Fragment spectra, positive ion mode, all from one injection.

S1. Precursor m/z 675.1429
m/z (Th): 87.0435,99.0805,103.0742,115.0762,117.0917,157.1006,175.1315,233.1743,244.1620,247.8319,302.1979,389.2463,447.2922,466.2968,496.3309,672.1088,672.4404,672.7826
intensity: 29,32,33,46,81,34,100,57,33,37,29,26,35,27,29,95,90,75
Low-mass fragments fit 157.1006 C12H13+, 99.0805 C6H11O+, 87.0435 C4H7O2+. Eluted at 9.4 min.

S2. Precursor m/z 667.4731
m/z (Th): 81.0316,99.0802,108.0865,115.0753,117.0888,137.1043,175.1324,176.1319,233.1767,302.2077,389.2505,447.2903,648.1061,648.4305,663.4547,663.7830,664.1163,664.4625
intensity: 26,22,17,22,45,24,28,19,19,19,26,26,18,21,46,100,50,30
Low-mass fragments fit 115.0753 C6H11O2+, 99.0802 C6H11O+. Eluted at 9.4 min.

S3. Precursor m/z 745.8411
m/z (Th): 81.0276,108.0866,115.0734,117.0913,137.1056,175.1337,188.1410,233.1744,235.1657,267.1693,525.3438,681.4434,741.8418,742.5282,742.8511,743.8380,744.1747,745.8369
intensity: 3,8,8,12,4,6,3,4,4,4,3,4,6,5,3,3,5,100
Low-mass fragments fit 117.0913 C6H13O2+. Eluted at 9.4 min.

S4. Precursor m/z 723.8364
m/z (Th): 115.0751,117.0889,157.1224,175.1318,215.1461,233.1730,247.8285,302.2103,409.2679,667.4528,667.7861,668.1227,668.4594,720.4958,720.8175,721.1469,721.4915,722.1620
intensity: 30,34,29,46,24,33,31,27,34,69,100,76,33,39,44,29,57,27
Low-mass fragments fit 157.1224 C9H17O2+, 115.0751 C6H11O2+. Eluted at 9.5 min.

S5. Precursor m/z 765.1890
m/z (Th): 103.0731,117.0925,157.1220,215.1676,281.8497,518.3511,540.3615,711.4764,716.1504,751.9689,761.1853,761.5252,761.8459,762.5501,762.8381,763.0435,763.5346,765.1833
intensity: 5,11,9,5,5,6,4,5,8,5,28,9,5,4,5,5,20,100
Best ion formula, uncertain: C32H38NaO20+. This scan alone may not settle the call. Eluted at 9.6 min.

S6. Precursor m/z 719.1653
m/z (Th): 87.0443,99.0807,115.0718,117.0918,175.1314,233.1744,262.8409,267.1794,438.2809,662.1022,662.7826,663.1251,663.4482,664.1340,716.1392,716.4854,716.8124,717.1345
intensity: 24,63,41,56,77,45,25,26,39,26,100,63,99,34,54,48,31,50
Low-mass fragments fit 99.0807 C6H11O+, 87.0443 C4H7O2+. Eluted at 9.3 min.

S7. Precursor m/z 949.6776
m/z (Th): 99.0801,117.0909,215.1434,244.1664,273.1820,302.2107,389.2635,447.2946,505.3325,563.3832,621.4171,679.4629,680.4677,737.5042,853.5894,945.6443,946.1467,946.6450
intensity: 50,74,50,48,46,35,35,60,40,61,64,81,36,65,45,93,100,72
Low-mass fragments fit 117.0909 C6H13O2+, 99.0801 C6H11O+. Eluted at 9.4 min.

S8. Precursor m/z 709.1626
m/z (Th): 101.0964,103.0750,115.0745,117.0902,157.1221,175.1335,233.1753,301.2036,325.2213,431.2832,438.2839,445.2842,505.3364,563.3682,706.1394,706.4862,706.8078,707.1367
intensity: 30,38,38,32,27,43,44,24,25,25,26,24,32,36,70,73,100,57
Low-mass fragments fit 157.1221 C9H17O2+, 101.0964 C6H13O+. Eluted at 9.5 min.

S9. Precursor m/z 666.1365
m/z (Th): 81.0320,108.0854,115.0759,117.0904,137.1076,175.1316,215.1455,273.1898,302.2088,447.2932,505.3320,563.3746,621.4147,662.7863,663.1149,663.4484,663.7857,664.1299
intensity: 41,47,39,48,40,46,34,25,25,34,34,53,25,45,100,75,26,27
Low-mass fragments fit 137.1076 C8H13N2+, 115.0759 C6H11O2+. Eluted at 9.5 min.

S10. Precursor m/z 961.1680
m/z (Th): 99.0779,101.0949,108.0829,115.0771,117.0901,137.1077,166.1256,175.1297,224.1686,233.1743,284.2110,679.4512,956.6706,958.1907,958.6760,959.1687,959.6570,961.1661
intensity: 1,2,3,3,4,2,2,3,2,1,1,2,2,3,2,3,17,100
Low-mass fragments fit 137.1077 C8H13N2+. Eluted at 9.3 min.

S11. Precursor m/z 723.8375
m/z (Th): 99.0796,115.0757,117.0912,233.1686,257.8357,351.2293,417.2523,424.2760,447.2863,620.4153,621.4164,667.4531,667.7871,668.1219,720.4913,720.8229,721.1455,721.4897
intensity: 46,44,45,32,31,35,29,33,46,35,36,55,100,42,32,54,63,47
Low-mass fragments fit 117.0912 C6H13O2+, 115.0757 C6H11O2+. Eluted at 9.5 min.

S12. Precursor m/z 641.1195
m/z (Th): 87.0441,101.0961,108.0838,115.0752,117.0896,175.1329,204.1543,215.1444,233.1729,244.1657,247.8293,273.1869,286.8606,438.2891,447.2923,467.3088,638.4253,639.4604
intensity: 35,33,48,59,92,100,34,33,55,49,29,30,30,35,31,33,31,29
Low-mass fragments fit 115.0752 C6H11O2+, 101.0961 C6H13O+, 87.0441 C4H7O2+. Eluted at 9.3 min.

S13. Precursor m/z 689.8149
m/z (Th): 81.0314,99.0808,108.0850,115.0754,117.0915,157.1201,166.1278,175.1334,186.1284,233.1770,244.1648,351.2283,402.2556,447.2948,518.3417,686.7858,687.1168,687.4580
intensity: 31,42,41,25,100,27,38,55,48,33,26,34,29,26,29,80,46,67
Low-mass fragments fit 117.0915 C6H13O2+, 115.0754 C6H11O2+, 99.0808 C6H11O+. Eluted at 9.4 min.

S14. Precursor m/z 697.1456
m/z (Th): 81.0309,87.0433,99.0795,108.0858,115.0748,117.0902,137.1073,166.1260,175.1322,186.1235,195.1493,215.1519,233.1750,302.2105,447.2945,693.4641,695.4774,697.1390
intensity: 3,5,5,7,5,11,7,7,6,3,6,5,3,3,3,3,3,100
Low-mass fragments fit 137.1073 C8H13N2+, 87.0433 C4H7O2+. Eluted at 9.3 min.

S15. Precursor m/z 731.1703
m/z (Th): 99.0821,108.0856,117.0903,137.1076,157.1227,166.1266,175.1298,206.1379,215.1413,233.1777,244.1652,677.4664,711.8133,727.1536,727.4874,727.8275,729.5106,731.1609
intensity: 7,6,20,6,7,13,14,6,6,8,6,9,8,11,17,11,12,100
Low-mass fragments fit 157.1227 C9H17O2+, 137.1076 C8H13N2+. Eluted at 9.4 min.

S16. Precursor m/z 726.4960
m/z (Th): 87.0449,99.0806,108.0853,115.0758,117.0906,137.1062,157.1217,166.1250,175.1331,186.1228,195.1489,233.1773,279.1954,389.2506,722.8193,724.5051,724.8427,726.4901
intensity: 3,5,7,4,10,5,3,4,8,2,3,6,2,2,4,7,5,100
Low-mass fragments fit 117.0906 C6H13O2+, 115.0758 C6H11O2+, 99.0806 C6H11O+. Eluted at 9.2 min.

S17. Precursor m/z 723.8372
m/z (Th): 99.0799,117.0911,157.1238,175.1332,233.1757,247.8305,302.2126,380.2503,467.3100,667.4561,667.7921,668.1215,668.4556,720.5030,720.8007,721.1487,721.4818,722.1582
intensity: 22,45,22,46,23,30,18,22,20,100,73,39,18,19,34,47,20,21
Low-mass fragments fit 117.0911 C6H13O2+. Eluted at 9.5 min.

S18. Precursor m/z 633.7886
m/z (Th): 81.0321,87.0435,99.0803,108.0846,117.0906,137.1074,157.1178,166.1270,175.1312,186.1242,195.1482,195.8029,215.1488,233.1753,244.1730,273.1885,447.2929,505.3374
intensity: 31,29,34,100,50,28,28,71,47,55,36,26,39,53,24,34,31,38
Low-mass fragments fit 137.1074 C8H13N2+, 99.0803 C6H11O+, 87.0435 C4H7O2+. Eluted at 9.3 min.

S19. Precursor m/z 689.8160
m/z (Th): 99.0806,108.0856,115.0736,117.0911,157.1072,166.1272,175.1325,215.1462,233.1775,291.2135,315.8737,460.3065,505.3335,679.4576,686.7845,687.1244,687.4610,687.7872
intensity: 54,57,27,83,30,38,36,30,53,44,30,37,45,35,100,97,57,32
Low-mass fragments fit 117.0911 C6H13O2+, 99.0806 C6H11O+. Eluted at 9.3 min.

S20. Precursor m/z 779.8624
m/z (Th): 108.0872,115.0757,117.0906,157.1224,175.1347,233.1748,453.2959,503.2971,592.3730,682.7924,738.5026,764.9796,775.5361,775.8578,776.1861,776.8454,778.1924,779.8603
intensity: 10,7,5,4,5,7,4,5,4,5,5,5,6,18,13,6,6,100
Low-mass fragments fit 157.1224 C9H17O2+, 115.0757 C6H11O2+. Eluted at 9.6 min.

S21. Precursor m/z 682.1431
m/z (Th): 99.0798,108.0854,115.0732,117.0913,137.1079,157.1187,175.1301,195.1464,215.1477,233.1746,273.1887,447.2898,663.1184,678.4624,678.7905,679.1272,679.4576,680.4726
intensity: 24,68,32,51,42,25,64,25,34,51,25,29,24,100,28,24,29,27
Low-mass fragments fit 117.0913 C6H13O2+. Eluted at 9.3 min.

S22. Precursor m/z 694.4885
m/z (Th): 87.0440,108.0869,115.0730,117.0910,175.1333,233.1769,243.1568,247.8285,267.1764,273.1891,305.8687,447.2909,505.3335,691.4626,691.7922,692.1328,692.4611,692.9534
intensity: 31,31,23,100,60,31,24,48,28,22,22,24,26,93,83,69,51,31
Low-mass fragments fit 117.0910 C6H13O2+, 87.0440 C4H7O2+. Eluted at 9.6 min.

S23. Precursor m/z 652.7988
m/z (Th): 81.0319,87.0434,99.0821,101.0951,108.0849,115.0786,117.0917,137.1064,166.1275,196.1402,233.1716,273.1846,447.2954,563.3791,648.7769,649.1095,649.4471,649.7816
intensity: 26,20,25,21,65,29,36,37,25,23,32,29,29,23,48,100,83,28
Low-mass fragments fit 137.1064 C8H13N2+, 87.0434 C4H7O2+. Eluted at 9.5 min.

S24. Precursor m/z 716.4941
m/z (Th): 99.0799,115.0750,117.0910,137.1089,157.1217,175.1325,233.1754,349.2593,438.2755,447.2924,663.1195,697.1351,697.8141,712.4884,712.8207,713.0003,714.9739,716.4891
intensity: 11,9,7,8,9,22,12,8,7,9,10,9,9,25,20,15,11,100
Low-mass fragments fit 117.0910 C6H13O2+, 115.0750 C6H11O2+. Eluted at 9.5 min.

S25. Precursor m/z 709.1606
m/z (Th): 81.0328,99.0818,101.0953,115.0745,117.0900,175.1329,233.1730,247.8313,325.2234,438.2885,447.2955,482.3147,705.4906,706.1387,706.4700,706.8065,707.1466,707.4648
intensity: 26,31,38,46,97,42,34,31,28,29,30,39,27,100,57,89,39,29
Not annotated. Eluted at 9.6 min.
